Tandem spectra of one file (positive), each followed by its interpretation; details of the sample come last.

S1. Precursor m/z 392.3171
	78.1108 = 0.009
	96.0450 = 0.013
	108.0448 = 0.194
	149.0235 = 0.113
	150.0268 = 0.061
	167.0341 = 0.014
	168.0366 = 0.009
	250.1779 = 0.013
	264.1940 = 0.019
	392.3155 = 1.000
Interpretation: Low-mass fragments fit 108.0448 C6H6NO+, 96.0450 C5H6NO+. Formula: undetermined. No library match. RT = 9.5 min

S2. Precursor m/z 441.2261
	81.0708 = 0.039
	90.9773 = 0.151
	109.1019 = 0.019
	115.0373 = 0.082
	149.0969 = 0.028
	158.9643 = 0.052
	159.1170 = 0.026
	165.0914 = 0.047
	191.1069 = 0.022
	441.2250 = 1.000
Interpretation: Low-mass fragments fit 159.1170 C12H15+, 149.0969 C10H13O+, 109.1019 C8H13+. Formula: undetermined. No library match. RT = 9.6 min

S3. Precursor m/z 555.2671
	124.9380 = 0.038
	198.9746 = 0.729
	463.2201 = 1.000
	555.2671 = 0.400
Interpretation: Candidate ion formulas, none certain: C25H39N4O10+ (77% of fragment height). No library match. RT = 9.5 min

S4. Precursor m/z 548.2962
	85.1018 = 0.053 (C6H13+)
	110.0216 = 0.045 (C3H5NNaO2+)
	120.9664 = 0.253
	176.9926 = 0.094 (C3H7NaO5P+)
	195.0032 = 0.147 (C3H9NaO6P+)
	207.9982 = 0.377 (C3H8NNaO6P+)
	341.3050 = 0.499 (C21H41O3+)
	443.2539 = 0.345 (C21H41NaO6P+)
	461.2640 = 1.000 (C21H43NaO7P+)
	548.2963 = 0.481 (precursor)
Interpretation: A weak lead: LPS 18:0, C24H48NO9P, [M+Na]+. (p = 0.58). RT = 9.6 min

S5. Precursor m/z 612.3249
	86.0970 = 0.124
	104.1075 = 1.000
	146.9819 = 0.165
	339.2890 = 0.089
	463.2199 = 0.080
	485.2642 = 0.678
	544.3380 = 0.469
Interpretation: Low-mass fragments fit 104.1075 C5H14NO+, 86.0970 C5H12N+. Formula: undetermined. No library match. RT = 9.3 min

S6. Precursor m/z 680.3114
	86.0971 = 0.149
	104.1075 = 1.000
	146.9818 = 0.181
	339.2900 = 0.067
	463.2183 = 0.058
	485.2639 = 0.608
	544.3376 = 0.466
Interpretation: Low-mass fragments fit 104.1075 C5H14NO+, 86.0971 C5H12N+. Formula: undetermined. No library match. RT = 9.4 min

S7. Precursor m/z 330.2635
	76.0400 = 1.000 (C2H6NO2+)
	81.0705 = 0.103 (C6H9+)
	83.0862 = 0.137 (C6H11+)
	90.9772 = 0.535
	97.1018 = 0.107 (C7H13+)
	121.1014 = 0.167 (C9H13+)
	135.1170 = 0.126 (C10H15+)
	219.2106 = 0.134 (C16H27+)
	220.9348 = 0.399
	312.2535 = 0.260 (C18H34NO3+)
Interpretation: Tentatively 3-hydroxyhexadecanoyl glycine, CCCCCCCCCCCCCC(O)CC(=O)NCC(=O)O or a related isomer (C18H35NO4, [M+H]+). Likely class: Carboxylic acids and derivatives. (p = 0.59). RT = 9.4 min.
Structure candidates for C18H35NO4 [M+H]+, most likely first: 0.59 3-hydroxyhexadecanoyl glycine, CCCCCCCCCCCCCC(O)CC(=O)NCC(=O)O | 0.03 CCCCCCCCCC(O)CCCCCC(=O)NCC(=O)O (in silico) | 0.38 none of these

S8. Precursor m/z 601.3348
	81.0705 = 0.047 (C6H9+)
	85.1018 = 0.041 (C6H13+)
	95.0861 = 0.058 (C7H11+)
	97.1018 = 0.058 (C7H13+)
	98.9848 = 0.102 (H4O4P+)
	109.1014 = 0.034
	155.0103 = 0.237 (C3H8O5P+)
	317.0635 = 0.038
	341.3051 = 1.000 (C21H41O3+)
Interpretation: Likely the lipid LPI 18:0 (C27H53O12P, [M+H]+). (p = 0.76). RT = 9.7 min

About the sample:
Species: Mus musculus
MS platform: Q Exactive
Sample metadata: method: C18 reverse phase, positive ESI, Q Exactive; extract: methanol-water (4:1); material: feces; health: healthy
Dataset: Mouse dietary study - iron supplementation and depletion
Keywords: Dietary study, iron, metals
Accession: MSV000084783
